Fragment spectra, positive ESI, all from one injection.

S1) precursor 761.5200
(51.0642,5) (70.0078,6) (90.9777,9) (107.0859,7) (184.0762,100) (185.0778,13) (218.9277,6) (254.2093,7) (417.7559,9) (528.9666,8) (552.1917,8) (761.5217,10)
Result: Tentative composition C43H74N2O7P+. RT = 6.1 min.
Peaks: 761.5217 C43H74N2O7P+ (precursor) | 184.0762 C12H10NO+ | 107.0859 C8H11+

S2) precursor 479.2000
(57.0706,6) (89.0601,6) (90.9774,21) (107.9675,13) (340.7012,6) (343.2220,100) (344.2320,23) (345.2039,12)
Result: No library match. No confident formula. Fragments with one fitting formula: 89.0601 C4H9O2+, 57.0706 C4H9+. RT = 6.5 min

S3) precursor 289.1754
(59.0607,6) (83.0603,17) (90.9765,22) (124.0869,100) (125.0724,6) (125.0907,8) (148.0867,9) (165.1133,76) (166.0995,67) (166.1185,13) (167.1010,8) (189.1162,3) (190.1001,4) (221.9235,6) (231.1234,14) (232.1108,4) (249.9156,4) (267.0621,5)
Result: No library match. No confident formula. Fragments with one fitting formula: 83.0603 C4H7N2+, 59.0607 C2H7N2+. RT = 7.7 min

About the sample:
Organism: Homo sapiens
Acquired on: Q Exactive
Preparation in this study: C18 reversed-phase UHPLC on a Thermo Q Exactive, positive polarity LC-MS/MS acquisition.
Sample: method: C18 RP-UHPLC, positive mode, Q Exactive; material: feces
Data set: ONR HumanStudy
Accession: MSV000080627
